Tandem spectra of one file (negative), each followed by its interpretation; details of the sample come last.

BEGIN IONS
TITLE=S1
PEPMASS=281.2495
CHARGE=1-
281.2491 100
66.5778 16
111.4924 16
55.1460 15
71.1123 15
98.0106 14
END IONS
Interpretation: Tentative composition C18H33O2-. A better scan would help confirm this. It comes off at 94 s. Energy setting: 30.

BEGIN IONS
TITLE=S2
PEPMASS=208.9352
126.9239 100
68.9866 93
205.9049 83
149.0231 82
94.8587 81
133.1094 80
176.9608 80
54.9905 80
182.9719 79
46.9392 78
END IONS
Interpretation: Likely inorganic or metal-containing ion. It comes off at 94 s. Energy setting: 30.

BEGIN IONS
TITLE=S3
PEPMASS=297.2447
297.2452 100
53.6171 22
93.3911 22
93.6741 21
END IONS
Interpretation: Tentative composition C18H33O3-. A better scan would help confirm this. It comes off at 95 s. Energy setting: 30.

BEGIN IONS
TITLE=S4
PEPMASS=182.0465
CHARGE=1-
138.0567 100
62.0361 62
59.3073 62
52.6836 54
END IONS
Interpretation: The ion is C8H8NO4-. A better scan would help confirm this. It comes off at 95 s. Energy setting: 30.

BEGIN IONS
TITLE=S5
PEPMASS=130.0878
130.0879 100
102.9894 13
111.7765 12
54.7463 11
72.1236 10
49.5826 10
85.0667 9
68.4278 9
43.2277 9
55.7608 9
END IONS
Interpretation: The ion is C6H12NO2-. A better scan would help confirm this. It comes off at 95 s. Energy setting: 30.

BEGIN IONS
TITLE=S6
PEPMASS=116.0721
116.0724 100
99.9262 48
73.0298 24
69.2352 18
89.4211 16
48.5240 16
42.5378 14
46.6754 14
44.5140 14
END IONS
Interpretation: The ion is C5H10NO2-. A better scan would help confirm this. Much of the strong signal is not assigned to this ion. It comes off at 95 s. Energy setting: 30.

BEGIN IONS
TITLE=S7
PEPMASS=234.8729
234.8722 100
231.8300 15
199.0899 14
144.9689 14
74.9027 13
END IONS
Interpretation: Likely inorganic or metal-containing ion. It comes off at 95 s. Energy setting: 30.

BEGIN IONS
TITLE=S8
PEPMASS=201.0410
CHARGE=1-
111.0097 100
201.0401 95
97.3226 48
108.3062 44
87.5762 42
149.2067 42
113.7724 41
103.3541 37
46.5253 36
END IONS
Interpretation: The ion is C8H9O6-. A better scan would help confirm this. Much of the strong signal is not assigned to this ion. It comes off at 96 s. Energy setting: 30.

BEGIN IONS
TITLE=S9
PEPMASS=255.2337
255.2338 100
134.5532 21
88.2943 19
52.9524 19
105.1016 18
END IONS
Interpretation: Tentative composition C16H31O2-. A better scan would help confirm this. It comes off at 97 s. Energy setting: 30.

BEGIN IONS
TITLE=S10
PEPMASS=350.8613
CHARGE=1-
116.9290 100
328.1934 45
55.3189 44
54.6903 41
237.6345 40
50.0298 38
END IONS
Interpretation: Likely inorganic or metal-containing ion. A better scan would help confirm this. It comes off at 97 s. Energy setting: 30.

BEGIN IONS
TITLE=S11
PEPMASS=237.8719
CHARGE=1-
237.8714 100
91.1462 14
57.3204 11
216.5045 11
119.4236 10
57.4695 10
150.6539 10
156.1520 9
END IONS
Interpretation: Likely inorganic or metal-containing ion. A better scan would help confirm this. It comes off at 97 s. Energy setting: 30.

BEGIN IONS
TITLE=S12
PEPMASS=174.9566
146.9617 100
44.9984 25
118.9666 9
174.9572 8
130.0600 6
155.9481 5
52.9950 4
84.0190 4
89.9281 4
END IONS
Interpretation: Likely inorganic or metal-containing ion. A better scan would help confirm this. It comes off at 98 s. Energy setting: 30.

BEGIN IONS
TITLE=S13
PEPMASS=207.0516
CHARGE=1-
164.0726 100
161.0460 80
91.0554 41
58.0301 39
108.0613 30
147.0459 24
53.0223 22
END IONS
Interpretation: Tentative composition C7H11O7-. Much of the strong signal is not assigned to this ion. It comes off at 98 s. Energy setting: 30.

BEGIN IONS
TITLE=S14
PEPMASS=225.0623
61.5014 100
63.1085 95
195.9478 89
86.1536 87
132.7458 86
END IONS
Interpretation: Tentative composition C7H13O8-. Another ion of the same compound would help confirm this. Much of the strong signal is not assigned to this ion. It comes off at 98 s. Energy setting: 30.

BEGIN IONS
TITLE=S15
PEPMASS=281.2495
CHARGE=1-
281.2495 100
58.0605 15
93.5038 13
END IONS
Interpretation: The ion is C18H33O2-. A better scan would help confirm this. It comes off at 98 s. Energy setting: 30.

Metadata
Instrument: Thermo Orbitrap Exploris 120
Material: sterilized milk culture
Method: negative ion mode
Strain: isolate FR1
Group: thermophile
Treatment: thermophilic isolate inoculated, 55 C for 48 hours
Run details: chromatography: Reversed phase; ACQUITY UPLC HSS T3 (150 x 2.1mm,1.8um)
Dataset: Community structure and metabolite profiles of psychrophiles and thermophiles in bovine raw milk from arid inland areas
